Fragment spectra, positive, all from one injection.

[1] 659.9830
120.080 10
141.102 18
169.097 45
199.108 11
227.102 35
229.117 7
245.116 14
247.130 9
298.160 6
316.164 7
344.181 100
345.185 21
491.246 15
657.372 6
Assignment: By mass alone: 120.080 C8H10N+. Formula: undetermined. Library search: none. Eluted at 3.1 min.

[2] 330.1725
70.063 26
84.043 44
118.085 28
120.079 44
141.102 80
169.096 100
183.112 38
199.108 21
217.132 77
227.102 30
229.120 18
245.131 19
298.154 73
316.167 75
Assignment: By mass alone: 118.085 C5H12NO2+. Formula: undetermined. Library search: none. Eluted at 3.1 min.

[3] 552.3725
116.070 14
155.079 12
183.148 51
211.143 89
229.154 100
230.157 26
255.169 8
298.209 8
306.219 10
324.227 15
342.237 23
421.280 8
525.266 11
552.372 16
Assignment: Likely formula C28H49N5O6 ([M+H]+, ion C28H50N5O6+). (p = 0.85). Eluted at 3.6 min.
Annotated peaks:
116.070 C5H10NO2+
155.079 C5H9N5O+•
183.148 C10H19N2O+
211.143 C11H19N2O2+
229.154 C11H21N2O3+
255.169 C13H23N2O3+
306.219 C19H30O3+•
324.227 C17H30N3O3+
342.237 C17H32N3O4+
421.280 C22H37N4O4+
552.372 C28H50N5O6+ precursor
Chance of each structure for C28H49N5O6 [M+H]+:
CCC(C)C(N)C(=O)N1CCCC1C(=O)NC(C(=O)N1CCCC1C(=O)NC(C(=O)O)C(C)CC)C(C)CC (in silico): 0.15
CC(C)CC(N)C(=O)N1CCCC1C(=O)NC(CC(C)C)C(=O)N1CCCC1C(=O)NC(CC(C)C)C(=O)O: 0.07
other: 0.78

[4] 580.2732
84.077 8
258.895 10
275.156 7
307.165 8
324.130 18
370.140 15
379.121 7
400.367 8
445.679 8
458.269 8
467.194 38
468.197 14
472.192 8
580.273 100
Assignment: Likely formula C28H39N5O7 ([M+Na]+, ion C28H39N5NaO7+). Another ion of the same compound would help confirm this. (p = 0.86). Eluted at 3.8 min.
Annotated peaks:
275.156 C10H24N2NaO5+
580.273 C28H39N5NaO7+ precursor

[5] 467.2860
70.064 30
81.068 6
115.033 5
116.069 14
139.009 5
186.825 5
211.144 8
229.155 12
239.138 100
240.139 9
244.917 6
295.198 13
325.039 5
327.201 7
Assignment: Best ion formula, uncertain: C23H39N4O6+. (p = 0.59). Eluted at 3.8 min.
Annotated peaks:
211.144 C11H19N2O2+
229.155 C11H21N2O3+
239.138 C12H19N2O3+
327.201 C15H27N4O4+

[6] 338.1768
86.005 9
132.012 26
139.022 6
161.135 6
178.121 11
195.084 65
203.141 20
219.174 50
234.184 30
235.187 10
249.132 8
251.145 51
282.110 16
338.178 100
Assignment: [M+H]+ of C18H27NO3S; best candidate, uncertain: CC(C)(C)c1cc(C2NC(C(=O)O)CS2)cc(C(C)(C)C)c1O. (p = 0.63). Eluted at 4.8 min.
Annotated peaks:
86.005 C3H4NS+
132.012 C4H6NO2S+
139.022 C7H7OS+
161.135 C9H21S+
178.121 C11H16NO+
195.084 C11H15OS+
203.141 C14H19O+
219.174 C15H23O+
234.184 C15H24NO+
251.145 C15H23OS+ (C3H5NO2 lost)
338.178 C18H28NO3S+ precursor
Chance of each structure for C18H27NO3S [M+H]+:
CC(C)(C)c1cc(C2NC(C(=O)O)CS2)cc(C(C)(C)C)c1O: 0.63
other: 0.37

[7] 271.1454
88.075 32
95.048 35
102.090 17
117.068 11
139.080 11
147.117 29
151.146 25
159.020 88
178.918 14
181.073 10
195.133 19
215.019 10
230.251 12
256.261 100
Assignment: By mass alone: 147.117 C11H15+, 88.075 C4H10NO+. Formula: undetermined. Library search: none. Eluted at 5.0 min.

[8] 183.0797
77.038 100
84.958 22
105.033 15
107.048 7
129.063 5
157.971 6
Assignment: [M+H]+ of C13H10O; best candidate, uncertain: Benzophenone, O=C(c1ccccc1)c1ccccc1. (p = 0.61). Eluted at 6.0 min.
Annotated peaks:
77.038 C6H5+
105.033 C7H5O+ (C6H6 lost)
107.048 C7H7O+ (C6H4 lost)
Chance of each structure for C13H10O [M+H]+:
Benzophenone, O=C(c1ccccc1)c1ccccc1: 0.61
1-phenylhepta-2,4-diyn-1-one, CCC#CC#CC(=O)c1ccccc1: 0.05
Carlina oxide, C(#Cc1ccco1)Cc1ccccc1: 0.04
other: 0.30

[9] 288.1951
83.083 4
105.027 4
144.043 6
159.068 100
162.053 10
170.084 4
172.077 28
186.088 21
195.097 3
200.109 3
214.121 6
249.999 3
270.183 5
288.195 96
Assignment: Ion formula C18H26NO2+; adduct and structure open. A better scan would help confirm this. (p = 0.94). Eluted at 6.0 min.
Annotated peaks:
144.043 C9H6NO+
159.068 C10H9NO+•
162.053 C9H8NO2+
214.121 C14H16NO+ (C4H10O lost)
270.183 C18H24NO+ (H2O lost)
288.195 C18H26NO2+ precursor

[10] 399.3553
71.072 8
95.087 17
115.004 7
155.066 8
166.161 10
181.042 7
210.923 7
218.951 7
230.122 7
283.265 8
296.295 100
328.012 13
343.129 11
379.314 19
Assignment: Likely formula C23H46N2O3 ([M+H]+, ion C23H47N2O3+). (p = 0.89). Eluted at 6.5 min.
Annotated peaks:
296.295 C19H38NO+
Chance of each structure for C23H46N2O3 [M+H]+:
pendecamaine, CCCCCCCCCCCCCCCC(=O)NCCC[N+](C)(C)CC(=O)[O-]: 0.47
other: 0.53

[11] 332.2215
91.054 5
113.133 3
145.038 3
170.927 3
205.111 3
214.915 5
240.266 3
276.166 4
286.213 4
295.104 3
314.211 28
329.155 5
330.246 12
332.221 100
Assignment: Best ion formula, uncertain: C20H30NO3+. (p = 0.90). Eluted at 7.0 min.
Annotated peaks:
91.054 C7H7+
113.133 C8H17+
286.213 C19H28NO+ (CH2O2 lost)
314.211 C20H28NO2+ (H2O lost)
332.221 C20H30NO3+ precursor

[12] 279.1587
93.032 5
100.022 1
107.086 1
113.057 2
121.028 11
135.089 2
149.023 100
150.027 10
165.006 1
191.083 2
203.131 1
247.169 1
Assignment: Likely formula C16H22O4 ([M+H]+, ion C16H23O4+). (p = 1.00). Eluted at 7.3 min.
Annotated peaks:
93.032 C6H5O+
121.028 C7H5O2+
149.023 C8H5O3+
Chance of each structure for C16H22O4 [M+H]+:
Octyl hydrogen phthalate, CCCCCCCCOC(=O)c1ccccc1C(=O)O: 0.30
Dibutyl phthalate, CCCCOC(=O)c1ccccc1C(=O)OCCCC: 0.11
MEHP, CCCCC(CC)COC(=O)c1ccccc1C(=O)O: 0.11
Diisobutyl phthalate, CC(C)COC(=O)c1ccccc1C(=O)OCC(C)C: 0.09
di-sec-butyl phthalate, CCC(C)OC(=O)c1ccccc1C(=O)OC(C)CC: 0.03
other: 0.36

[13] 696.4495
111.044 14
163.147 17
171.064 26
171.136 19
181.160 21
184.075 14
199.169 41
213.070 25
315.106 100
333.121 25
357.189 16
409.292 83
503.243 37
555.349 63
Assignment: Best ion formula, uncertain: C34H66NO13+. (p = 0.71). Eluted at 7.5 min.
Annotated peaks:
111.044 C6H7O2+
163.147 C12H19+
171.064 C8H11O4+
184.075 C12H10NO+
199.169 C12H23O2+
213.070 C17H9+
315.106 C14H19O8+
333.121 C17H19NO6+•
357.189 C18H29O7+

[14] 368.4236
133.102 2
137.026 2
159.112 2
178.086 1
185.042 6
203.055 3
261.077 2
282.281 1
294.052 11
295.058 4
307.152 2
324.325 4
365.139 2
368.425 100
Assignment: Best ion formula, uncertain: C25H54N+. A better scan would help confirm this. Eluted at 9.6 min.

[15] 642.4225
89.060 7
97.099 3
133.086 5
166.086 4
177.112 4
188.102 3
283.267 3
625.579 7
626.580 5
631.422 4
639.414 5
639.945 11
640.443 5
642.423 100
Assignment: By mass alone: 133.086 C6H13O3+, 89.060 C4H9O2+. Formula: undetermined. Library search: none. Eluted at 9.7 min.

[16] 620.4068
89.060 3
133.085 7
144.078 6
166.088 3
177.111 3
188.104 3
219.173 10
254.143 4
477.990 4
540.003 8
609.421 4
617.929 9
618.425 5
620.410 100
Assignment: By mass alone: 89.060 C4H9O2+. Formula: undetermined. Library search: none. Eluted at 9.8 min.

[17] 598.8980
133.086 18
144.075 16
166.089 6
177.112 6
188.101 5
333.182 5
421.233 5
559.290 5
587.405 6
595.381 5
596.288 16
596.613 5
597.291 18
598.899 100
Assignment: By mass alone: 144.075 C5H10N3O2+. Formula: undetermined. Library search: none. Eluted at 9.8 min.

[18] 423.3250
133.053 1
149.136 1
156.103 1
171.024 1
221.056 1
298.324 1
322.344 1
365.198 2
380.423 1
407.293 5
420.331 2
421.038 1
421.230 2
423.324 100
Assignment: Best ion formula, uncertain: C29H43O2+. Eluted at 10.5 min.

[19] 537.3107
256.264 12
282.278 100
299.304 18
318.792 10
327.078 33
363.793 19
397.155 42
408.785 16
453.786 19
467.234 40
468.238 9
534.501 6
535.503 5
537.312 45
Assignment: Best ion formula, uncertain: C33H46O4P+. Some main peaks are unassigned, so the spectrum may be mixed. Eluted at 10.7 min.

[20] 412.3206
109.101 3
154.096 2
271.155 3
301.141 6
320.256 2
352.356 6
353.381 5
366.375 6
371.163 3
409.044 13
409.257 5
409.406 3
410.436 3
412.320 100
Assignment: Best ion formula, uncertain: C27H42NO2+. Eluted at 10.8 min.

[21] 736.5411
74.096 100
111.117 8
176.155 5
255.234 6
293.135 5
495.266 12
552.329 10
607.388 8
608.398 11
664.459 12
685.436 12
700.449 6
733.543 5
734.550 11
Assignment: By mass alone: 111.117 C8H15+, 74.096 C4H12N+. Formula: undetermined. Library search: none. Eluted at 11.2 min.

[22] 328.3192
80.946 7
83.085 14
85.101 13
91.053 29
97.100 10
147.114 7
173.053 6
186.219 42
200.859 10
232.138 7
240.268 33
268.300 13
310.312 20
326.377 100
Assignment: Best ion formula, uncertain: C20H42NO2+. A better scan would help confirm this. Some main peaks are unassigned, so the spectrum may be mixed. Eluted at 12.5 min.

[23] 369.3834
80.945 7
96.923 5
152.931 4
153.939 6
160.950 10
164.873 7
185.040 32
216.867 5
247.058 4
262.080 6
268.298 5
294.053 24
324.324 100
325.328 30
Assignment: Likely formula C23H48N2O ([M+H]+, ion C23H49N2O+). (p = 0.85). Eluted at 12.7 min.
Annotated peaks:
268.298 C18H38N+
324.324 C21H42NO+ (C2H7N lost)
Chance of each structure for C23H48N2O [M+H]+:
Stearamidopropyl dimethylamine, CCCCCCCCCCCCCCCCCC(=O)NCCCN(C)C: 0.33
N-[3-(dimethylamino)propyl]-16-methylheptadecanamide, CC(C)CCCCCCCCCCCCCCC(=O)NCCCN(C)C: 0.10
other: 0.57

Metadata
Instrument: impact
Run type: medium control
Time: 72 h
Medium: SCFM1
Study: Porcine Gastric Mucin Impacts Pseudomonas aeruginosa Chemotype
MassIVE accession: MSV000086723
